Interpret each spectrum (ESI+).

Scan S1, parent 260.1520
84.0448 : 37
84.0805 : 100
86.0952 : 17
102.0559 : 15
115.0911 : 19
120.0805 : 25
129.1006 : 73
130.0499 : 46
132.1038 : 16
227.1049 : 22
By mass alone: 102.0559 C4H8NO2+, 86.0952 C5H12N+, 84.0805 C5H10N+, 84.0448 C4H6NO+. Formula: undetermined. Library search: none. It comes off at 0.8 min.

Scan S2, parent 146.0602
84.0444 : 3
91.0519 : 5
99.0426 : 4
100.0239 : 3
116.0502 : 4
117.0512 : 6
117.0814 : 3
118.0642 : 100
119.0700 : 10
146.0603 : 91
Composition C9H8NO+; not identified further. A better scan would help confirm this. Estimated probability 0.97. It comes off at 0.8 min.
Peaks: 118.0642 = C8H8N+; 146.0603 = C9H8NO+ precursor

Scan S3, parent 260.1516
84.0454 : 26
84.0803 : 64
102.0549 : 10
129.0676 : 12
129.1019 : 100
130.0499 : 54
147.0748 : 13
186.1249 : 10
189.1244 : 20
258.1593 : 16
By mass alone: 84.0803 C5H10N+, 84.0454 C4H6NO+. Formula: undetermined. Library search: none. It comes off at 0.8 min.

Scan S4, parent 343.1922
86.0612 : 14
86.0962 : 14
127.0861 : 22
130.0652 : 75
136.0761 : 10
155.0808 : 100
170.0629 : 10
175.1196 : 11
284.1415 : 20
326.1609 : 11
By mass alone: 136.0761 C8H10NO+, 130.0652 C9H8N+, 86.0962 C5H12N+. Formula: undetermined. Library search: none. It comes off at 0.8 min.

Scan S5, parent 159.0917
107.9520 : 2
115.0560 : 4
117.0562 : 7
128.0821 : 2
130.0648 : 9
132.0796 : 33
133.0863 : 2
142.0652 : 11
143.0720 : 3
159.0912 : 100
C10H11N2+; most likely C10H10N2 as [M+H]+. No structure assigned. Estimated probability 0.79. It comes off at 0.8 min.
Peaks: 117.0562 = C8H7N+•; 130.0648 = C9H8N+; 132.0796 = C9H10N+; 142.0652 = C10H8N+; 143.0720 = C10H9N+•; 159.0912 = C10H11N2+ precursor
Structure candidates for C10H10N2 [M+H]+, most likely first: 1,2,3,4-tetrahydropyrrolo[2,3-b]indole, c1ccc2c3c([nH]c2c1)NCC3 (14%); other (86%)

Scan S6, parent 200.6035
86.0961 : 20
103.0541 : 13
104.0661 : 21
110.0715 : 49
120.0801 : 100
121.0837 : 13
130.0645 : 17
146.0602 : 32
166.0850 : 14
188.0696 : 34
Formula: undetermined. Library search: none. It comes off at 0.8 min.

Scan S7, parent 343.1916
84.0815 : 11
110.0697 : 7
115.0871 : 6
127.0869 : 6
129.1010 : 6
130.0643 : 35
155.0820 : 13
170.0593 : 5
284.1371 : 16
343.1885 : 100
By mass alone: 130.0643 C9H8N+, 127.0869 C6H11N2O+, 115.0871 C5H11N2O+, 84.0815 C5H10N+. Formula: undetermined. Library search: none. It comes off at 0.8 min.

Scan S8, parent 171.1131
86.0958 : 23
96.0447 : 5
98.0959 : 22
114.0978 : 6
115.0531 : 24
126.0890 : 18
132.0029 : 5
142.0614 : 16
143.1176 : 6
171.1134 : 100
Composition C8H15N2O2+; not identified further. A better scan would help confirm this. It comes off at 0.9 min.

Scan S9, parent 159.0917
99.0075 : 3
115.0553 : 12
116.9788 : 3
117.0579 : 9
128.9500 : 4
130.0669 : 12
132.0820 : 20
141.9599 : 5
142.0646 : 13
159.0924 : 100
Composition C10H11N2+; not identified further. A better scan would help confirm this. It comes off at 0.9 min.

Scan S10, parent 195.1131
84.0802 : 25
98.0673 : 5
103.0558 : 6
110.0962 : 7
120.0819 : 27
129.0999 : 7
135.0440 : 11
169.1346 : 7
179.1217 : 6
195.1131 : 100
C10H15N2O2+; most likely C10H14N2O2 as [M+H]+. No structure assigned. It comes off at 0.9 min.

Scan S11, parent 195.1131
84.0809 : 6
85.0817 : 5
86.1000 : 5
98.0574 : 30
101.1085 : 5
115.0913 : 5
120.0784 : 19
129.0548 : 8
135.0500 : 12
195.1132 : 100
Composition C10H15N2O2+; not identified further. A better scan would help confirm this. It comes off at 0.9 min.

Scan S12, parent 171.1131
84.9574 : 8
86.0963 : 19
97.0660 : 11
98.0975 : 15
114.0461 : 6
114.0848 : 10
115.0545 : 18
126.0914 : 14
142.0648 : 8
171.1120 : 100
Composition C8H15N2O2+; not identified further. A better scan would help confirm this. It comes off at 0.9 min.

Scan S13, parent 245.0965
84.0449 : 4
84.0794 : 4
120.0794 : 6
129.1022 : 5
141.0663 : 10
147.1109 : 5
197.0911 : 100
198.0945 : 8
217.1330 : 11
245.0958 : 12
[M+H]+ of C10H16N2O3S; a weak lead is CSCCC1NC(=O)C2CC(O)CN2C1=O or something close to it. Class: Carboxylic acids and derivatives. Estimated probability 0.60. It comes off at 0.9 min.
Peaks: 129.1022 = C6H13N2O+; 141.0663 = C6H9N2O2+; 197.0911 = C9H13N2O3+; 245.0958 = C10H17N2O3S+ precursor
Structure candidates for C10H16N2O3S [M+H]+, most likely first: CSCCC1NC(=O)C2CC(O)CN2C1=O (60%); other (40%)

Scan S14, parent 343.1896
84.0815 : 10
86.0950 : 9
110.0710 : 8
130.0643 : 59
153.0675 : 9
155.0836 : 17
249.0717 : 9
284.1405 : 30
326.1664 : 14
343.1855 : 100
C17H23N6O2+; most likely C17H22N6O2 as [M+H]+. No structure assigned. A better scan would help confirm this. Estimated probability 0.82. It comes off at 0.9 min.
Peaks: 84.0815 = C5H10N+; 86.0950 = C5H12N+; 110.0710 = C5H8N3+; 130.0643 = C9H8N+; 284.1405 = C16H18N3O2+; 343.1855 = C17H23N6O2+ precursor
Structure candidates for C17H22N6O2 [M+H]+, most likely first: NC(N)=NCCCC1NC(=O)C(Cc2c[nH]c3ccccc23)NC1=O (49%); other (51%)

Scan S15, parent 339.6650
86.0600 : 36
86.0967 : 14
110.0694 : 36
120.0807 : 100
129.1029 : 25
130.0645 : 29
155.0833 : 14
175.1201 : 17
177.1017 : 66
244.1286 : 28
By mass alone: 130.0645 C9H8N+, 129.1029 C6H13N2O+, 86.0967 C5H12N+, 86.0600 C4H8NO+. Formula: undetermined. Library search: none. It comes off at 0.9 min.

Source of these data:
Study organism: Homo sapiens
Acquired on: maXis
Study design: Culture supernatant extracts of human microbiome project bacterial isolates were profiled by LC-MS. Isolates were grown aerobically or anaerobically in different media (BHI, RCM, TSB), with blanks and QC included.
Sample metadata: strain: Enterococcus faecium 513; material: culture supernatant; setting: anaerobic; method: C18 reverse phase, positive ESI, maXis Impact HD; extract: SPE, 100% methanol elution; medium: brain heart infusion broth
Data set: HMP cultures full set
Repository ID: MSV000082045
